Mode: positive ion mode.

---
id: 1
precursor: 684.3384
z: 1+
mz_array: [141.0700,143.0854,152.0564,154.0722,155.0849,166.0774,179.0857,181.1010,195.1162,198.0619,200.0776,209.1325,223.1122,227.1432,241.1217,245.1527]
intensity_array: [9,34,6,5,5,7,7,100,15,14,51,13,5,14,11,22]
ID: Tentative composition C38H46N5O7+. Estimated probability 0.60. Eluted at 253 s.
Peaks:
  245.1527 C16H21O2+
  241.1217 C16H17O2+
  227.1432 C16H19O+
  223.1122 C16H15O+
  209.1325 C16H17+
  200.0776 C6H10N5O3+
  198.0619 C6H8N5O3+
  195.1162 C15H15+
  181.1010 C14H13+
  179.0857 C14H11+
  155.0849 C12H11+
  154.0722 C5H8N5O+
  152.0564 C5H6N5O+
  143.0854 C11H11+
  141.0700 C11H9+

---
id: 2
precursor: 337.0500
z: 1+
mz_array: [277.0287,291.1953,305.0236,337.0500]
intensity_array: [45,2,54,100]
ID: Ranked ion formulas (unconfirmed): C16H15Cl2N2O2+ 0.51; C17H14NaO4S+ 0.09. If right, neutral C16H14Cl2N2O2, [M+H]+. Under C16H15Cl2N2O2+: fragments: 305.0236 C15H11Cl2N2O+, 277.0287 C14H11Cl2N2+. Neutral losses: CH4O to 305.0236, C2H4O2 to 277.0287. Eluted at 267 s.

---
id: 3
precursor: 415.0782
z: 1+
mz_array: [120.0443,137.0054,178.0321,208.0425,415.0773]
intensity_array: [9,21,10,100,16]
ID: Tentative composition C20H19N2O4S2+. Estimated probability 0.77. Eluted at 269 s.
Peaks:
  415.0773 C20H19N2O4S2+ precursor
  208.0425 C10H10NO2S+
  178.0321 C9H8NOS+
  137.0054 C7H5OS+
  120.0443 C7H6NO+

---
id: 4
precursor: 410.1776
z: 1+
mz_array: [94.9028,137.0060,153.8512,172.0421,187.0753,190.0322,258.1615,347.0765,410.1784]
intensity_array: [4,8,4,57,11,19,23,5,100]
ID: C24H28NO3S+; most likely C24H27NO3S as [M+H]+. No structure assigned. A better scan would help confirm this. Estimated probability 0.77. Eluted at 275 s.
Peaks:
  410.1784 C24H28NO3S+ precursor
  258.1615 C17H22O2+•
  190.0322 C10H8NOS+
  187.0753 C12H11O2+
  172.0421 C7H10NO2S+
  137.0060 C7H5OS+

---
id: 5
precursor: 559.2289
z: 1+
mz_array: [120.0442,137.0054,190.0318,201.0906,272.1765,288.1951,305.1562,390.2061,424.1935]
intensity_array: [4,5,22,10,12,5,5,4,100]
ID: Tentative composition C29H39N2O5S2+. Estimated probability 0.68. Eluted at 276 s.
Peaks:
  424.1935 C25H30NO3S+
  305.1562 C18H25O2S+
  288.1951 C18H26NO2+
  272.1765 C18H24O2+•
  201.0906 C13H13O2+
  190.0318 C10H8NOS+
  137.0054 C7H5OS+
  120.0442 C7H6NO+

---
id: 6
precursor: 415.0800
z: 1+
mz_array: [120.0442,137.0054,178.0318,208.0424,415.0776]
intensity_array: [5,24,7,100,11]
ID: Tentative composition C20H19N2O4S2+. Estimated probability 0.77. Eluted at 281 s.
Peaks:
  415.0776 C20H19N2O4S2+ precursor
  208.0424 C10H10NO2S+
  178.0318 C9H8NOS+
  137.0054 C7H5OS+
  120.0442 C7H6NO+

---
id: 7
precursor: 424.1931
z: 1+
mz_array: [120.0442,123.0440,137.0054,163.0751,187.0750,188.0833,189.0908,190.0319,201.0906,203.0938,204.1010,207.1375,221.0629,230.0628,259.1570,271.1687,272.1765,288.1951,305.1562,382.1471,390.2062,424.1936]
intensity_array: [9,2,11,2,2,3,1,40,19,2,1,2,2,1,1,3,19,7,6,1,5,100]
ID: Ranked ion formulas (unconfirmed): C25H30NO3S+ 0.80. If right, neutral C25H29NO3S, [M+H]+. Under C25H30NO3S+: fragments: 390.2062 C25H28NO3+, 305.1562 C18H25O2S+, 288.1951 C18H26NO2+, 271.1687 C18H23O2+, 207.1375 C13H19O2+, 201.0906 C13H13O2+, 190.0319 C10H8NOS+, 187.0750 C12H11O2+, 137.0054 C7H5OS+, 123.0440 C7H7O2+, 120.0442 C7H6NO+. Neutral losses: H2S to 390.2062. Eluted at 281 s.

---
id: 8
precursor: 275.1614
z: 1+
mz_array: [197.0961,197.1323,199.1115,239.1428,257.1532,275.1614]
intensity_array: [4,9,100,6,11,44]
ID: Tentative composition C15H24NaO3+. Eluted at 284 s.

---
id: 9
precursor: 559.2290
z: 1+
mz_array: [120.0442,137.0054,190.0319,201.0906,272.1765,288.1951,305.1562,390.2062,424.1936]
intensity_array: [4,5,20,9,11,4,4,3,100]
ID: Tentative composition C29H39N2O5S2+. Estimated probability 0.68. Eluted at 287 s.
Peaks:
  424.1936 C25H30NO3S+
  288.1951 C18H26NO2+
  272.1765 C18H24O2+•
  201.0906 C13H13O2+
  190.0319 C10H8NOS+
  137.0054 C7H5OS+
  120.0442 C7H6NO+

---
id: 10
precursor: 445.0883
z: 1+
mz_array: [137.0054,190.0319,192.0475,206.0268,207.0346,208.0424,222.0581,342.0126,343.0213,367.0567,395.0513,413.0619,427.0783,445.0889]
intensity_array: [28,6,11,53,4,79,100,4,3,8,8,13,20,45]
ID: Tentative composition C21H21N2O5S2+. Estimated probability 0.84. Eluted at 289 s.
Peaks:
  445.0889 C21H21N2O5S2+ precursor
  427.0783 C21H19N2O4S2+ loss of H2O
  413.0619 C20H17N2O4S2+ loss of CH4O
  395.0513 C20H15N2O3S2+ loss of CH6O2
  367.0567 C19H15N2O2S2+ loss of C2H6O3
  222.0581 C11H12NO2S+
  208.0424 C10H10NO2S+
  206.0268 C10H8NO2S+
  192.0475 C10H10NOS+
  190.0319 C10H8NOS+
  137.0054 C7H5OS+

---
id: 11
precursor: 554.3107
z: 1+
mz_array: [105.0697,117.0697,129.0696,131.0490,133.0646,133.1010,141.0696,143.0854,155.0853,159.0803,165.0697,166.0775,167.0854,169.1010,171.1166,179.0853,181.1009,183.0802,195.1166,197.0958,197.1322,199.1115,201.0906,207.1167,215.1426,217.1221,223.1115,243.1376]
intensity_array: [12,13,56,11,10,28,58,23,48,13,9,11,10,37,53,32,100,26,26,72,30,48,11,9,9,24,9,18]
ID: C32H44NO7+; most likely C32H40O7 as [M+NH4]+. No structure assigned. Estimated probability 0.77. Eluted at 293 s.
Peaks:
  243.1376 C16H19O2+
  223.1115 C16H15O+
  217.1221 C14H17O2+
  215.1426 C15H19O+
  207.1167 C16H15+
  201.0906 C13H13O2+
  199.1115 C14H15O+
  197.1322 C15H17+
  197.0958 C14H13O+
  195.1166 C15H15+
  183.0802 C13H11O+
  181.1009 C14H13+
  179.0853 C14H11+
  171.1166 C13H15+
  169.1010 C13H13+
  167.0854 C13H11+
  166.0775 C13H10+•
  165.0697 C13H9+
  159.0803 C11H11O+
  155.0853 C12H11+
  143.0854 C11H11+
  141.0696 C11H9+
  133.1010 C10H13+
  133.0646 C9H9O+
  131.0490 C9H7O+
  129.0696 C10H9+
  117.0697 C9H9+
  105.0697 C8H9+

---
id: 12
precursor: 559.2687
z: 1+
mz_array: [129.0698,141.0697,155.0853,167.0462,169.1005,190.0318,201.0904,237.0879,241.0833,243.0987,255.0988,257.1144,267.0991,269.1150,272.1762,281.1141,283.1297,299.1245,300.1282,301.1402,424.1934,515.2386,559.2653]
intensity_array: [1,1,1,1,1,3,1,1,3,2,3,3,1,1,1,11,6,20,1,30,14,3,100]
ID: C32H40NaO7+; most likely C32H40O7 as [M+Na]+. No structure assigned. Estimated probability 0.84. Eluted at 294 s.
Peaks:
  559.2653 C32H40NaO7+ precursor
  515.2386 C30H36NaO6+ loss of C2H4O
  301.1402 C16H22NaO4+
  299.1245 C16H20NaO4+
  283.1297 C16H20NaO3+
  281.1141 C16H18NaO3+
  257.1144 C14H18NaO3+
  255.0988 C14H16NaO3+
  243.0987 C13H16NaO3+
  241.0833 C13H14NaO3+
  201.0904 C13H13O2+
  141.0697 C11H9+
  129.0698 C10H9+

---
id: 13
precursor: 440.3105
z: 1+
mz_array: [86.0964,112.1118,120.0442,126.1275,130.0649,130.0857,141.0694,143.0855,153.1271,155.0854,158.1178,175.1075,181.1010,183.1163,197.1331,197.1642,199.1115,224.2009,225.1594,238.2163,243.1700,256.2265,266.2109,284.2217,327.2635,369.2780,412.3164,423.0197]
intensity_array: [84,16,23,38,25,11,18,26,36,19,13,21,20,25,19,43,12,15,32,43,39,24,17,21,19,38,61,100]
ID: Tentative composition C23H42N3O5+. A better scan would help confirm this. Estimated probability 0.52. Eluted at 294 s.
Peaks:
  412.3164 C22H42N3O4+ loss of CO
  369.2780 C23H35N3O+•
  327.2635 C18H35N2O3+
  284.2217 C16H30NO3+
  266.2109 C16H28NO2+
  256.2265 C15H30NO2+
  243.1700 C12H23N2O3+
  238.2163 C15H28NO+
  225.1594 C12H21N2O2+
  224.2009 C14H26NO+
  199.1115 C14H15O+
  197.1642 C11H21N2O+
  197.1331 C15H17+
  183.1163 C14H15+
  181.1010 C14H13+
  175.1075 C7H15N2O3+
  158.1178 C8H16NO2+
  155.0854 C12H11+
  153.1271 C10H17O+
  143.0855 C11H11+
  141.0694 C11H9+
  130.0857 C6H12NO2+
  130.0649 C9H8N+
  126.1275 C8H16N+
  120.0442 C7H6NO+
  112.1118 C7H14N+
  86.0964 C5H12N+
Structure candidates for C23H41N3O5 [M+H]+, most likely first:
  Beauveriolide VI, CCCCC(C)C1CC(=O)NC(C(C)C)C(=O)NC(C)C(=O)NC(CC(C)C)C(=O)O1 (6%)
  Beauveriolide V, CCCCC(C)C1CC(=O)NC(C(C)C)C(=O)NC(C)C(=O)NC(C(C)CC)C(=O)O1 (4%)
  other (90%)

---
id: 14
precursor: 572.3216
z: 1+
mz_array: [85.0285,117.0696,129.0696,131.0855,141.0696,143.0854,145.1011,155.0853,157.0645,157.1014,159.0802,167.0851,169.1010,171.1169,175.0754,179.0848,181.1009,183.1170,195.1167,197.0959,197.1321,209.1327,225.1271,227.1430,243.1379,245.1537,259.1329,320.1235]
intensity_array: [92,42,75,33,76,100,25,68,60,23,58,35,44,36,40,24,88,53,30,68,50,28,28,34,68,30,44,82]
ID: C32H46NO8+; most likely C32H42O8 as [M+NH4]+. No structure assigned. Estimated probability 0.77. Eluted at 297 s.
Peaks:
  320.1235 C17H20O6+•
  259.1329 C16H19O3+
  245.1537 C16H21O2+
  243.1379 C16H19O2+
  227.1430 C16H19O+
  225.1271 C16H17O+
  209.1327 C16H17+
  197.1321 C15H17+
  197.0959 C14H13O+
  195.1167 C15H15+
  183.1170 C14H15+
  181.1009 C14H13+
  179.0848 C14H11+
  175.0754 C11H11O2+
  171.1169 C13H15+
  169.1010 C13H13+
  167.0851 C13H11+
  159.0802 C11H11O+
  157.1014 C12H13+
  157.0645 C11H9O+
  155.0853 C12H11+
  145.1011 C11H13+
  143.0854 C11H11+
  141.0696 C11H9+
  131.0855 C10H11+
  129.0696 C10H9+
  117.0696 C9H9+
  85.0285 C4H5O2+

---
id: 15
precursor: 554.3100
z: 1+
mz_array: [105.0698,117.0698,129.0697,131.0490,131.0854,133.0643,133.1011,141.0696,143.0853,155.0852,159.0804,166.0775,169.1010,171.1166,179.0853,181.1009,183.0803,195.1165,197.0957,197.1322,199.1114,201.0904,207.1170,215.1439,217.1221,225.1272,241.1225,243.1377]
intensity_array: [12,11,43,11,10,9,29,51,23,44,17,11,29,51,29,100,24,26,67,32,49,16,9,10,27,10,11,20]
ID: C32H44NO7+; most likely C32H40O7 as [M+NH4]+. No structure assigned. Estimated probability 0.77. Eluted at 300 s.
Peaks:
  243.1377 C16H19O2+
  241.1225 C16H17O2+
  225.1272 C16H17O+
  217.1221 C14H17O2+
  215.1439 C15H19O+
  207.1170 C16H15+
  201.0904 C13H13O2+
  199.1114 C14H15O+
  197.1322 C15H17+
  197.0957 C14H13O+
  195.1165 C15H15+
  183.0803 C13H11O+
  181.1009 C14H13+
  179.0853 C14H11+
  171.1166 C13H15+
  169.1010 C13H13+
  166.0775 C13H10+•
  159.0804 C11H11O+
  155.0852 C12H11+
  143.0853 C11H11+
  141.0696 C11H9+
  133.1011 C10H13+
  133.0643 C9H9O+
  131.0854 C10H11+
  131.0490 C9H7O+
  129.0697 C10H9+
  117.0698 C9H9+
  105.0698 C8H9+

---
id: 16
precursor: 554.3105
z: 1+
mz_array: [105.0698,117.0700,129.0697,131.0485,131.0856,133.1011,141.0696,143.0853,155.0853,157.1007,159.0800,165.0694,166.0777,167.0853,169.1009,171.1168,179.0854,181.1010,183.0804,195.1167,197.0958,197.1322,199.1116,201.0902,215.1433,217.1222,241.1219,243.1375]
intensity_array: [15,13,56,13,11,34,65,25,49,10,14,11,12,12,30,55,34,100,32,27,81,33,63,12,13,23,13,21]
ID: C32H44NO7+; most likely C32H40O7 as [M+NH4]+. No structure assigned. Estimated probability 0.77. Eluted at 302 s.
Peaks:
  243.1375 C16H19O2+
  241.1219 C16H17O2+
  217.1222 C14H17O2+
  215.1433 C15H19O+
  201.0902 C13H13O2+
  199.1116 C14H15O+
  197.1322 C15H17+
  197.0958 C14H13O+
  195.1167 C15H15+
  183.0804 C13H11O+
  181.1010 C14H13+
  179.0854 C14H11+
  171.1168 C13H15+
  169.1009 C13H13+
  167.0853 C13H11+
  166.0777 C13H10+•
  165.0694 C13H9+
  159.0800 C11H11O+
  157.1007 C12H13+
  155.0853 C12H11+
  143.0853 C11H11+
  141.0696 C11H9+
  133.1011 C10H13+
  131.0856 C10H11+
  131.0485 C9H7O+
  129.0697 C10H9+
  117.0700 C9H9+
  105.0698 C8H9+

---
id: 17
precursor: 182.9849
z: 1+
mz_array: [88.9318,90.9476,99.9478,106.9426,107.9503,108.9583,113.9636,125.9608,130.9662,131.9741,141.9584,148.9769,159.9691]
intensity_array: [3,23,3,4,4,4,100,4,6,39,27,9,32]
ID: Likely iron adduct ion: FeC5H7N2O2+. Estimated probability 0.91. Eluted at 302 s.

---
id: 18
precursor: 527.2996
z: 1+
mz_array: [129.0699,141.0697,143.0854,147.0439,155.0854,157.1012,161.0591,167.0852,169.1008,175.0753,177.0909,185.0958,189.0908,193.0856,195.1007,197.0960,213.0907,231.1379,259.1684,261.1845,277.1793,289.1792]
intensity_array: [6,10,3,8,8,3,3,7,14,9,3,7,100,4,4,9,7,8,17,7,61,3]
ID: Tentative composition C31H43O7+. Estimated probability 0.84. Eluted at 302 s.
Peaks:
  277.1793 C17H25O3+
  261.1845 C17H25O2+
  259.1684 C17H23O2+
  231.1379 C15H19O2+
  213.0907 C14H13O2+
  197.0960 C14H13O+
  189.0908 C12H13O2+
  185.0958 C13H13O+
  175.0753 C11H11O2+
  169.1008 C13H13+
  167.0852 C13H11+
  155.0854 C12H11+
  147.0439 C9H7O2+
  141.0697 C11H9+
  129.0699 C10H9+

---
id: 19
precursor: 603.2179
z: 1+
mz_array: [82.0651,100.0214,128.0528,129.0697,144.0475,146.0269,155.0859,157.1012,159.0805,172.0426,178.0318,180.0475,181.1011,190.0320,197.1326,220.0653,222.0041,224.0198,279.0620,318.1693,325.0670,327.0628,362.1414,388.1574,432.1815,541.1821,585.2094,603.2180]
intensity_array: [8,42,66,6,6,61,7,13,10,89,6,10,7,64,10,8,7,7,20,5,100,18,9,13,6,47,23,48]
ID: By mass alone: 157.1012 C12H13+, 155.0859 C12H11+, 129.0697 C10H9+, 82.0651 C5H8N+. Eluted at 304 s.

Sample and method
Source: Pseudomonas
Acquired on: Q Exactive
Fraction: 12
Study: Fractions Pseudomonas
Accession: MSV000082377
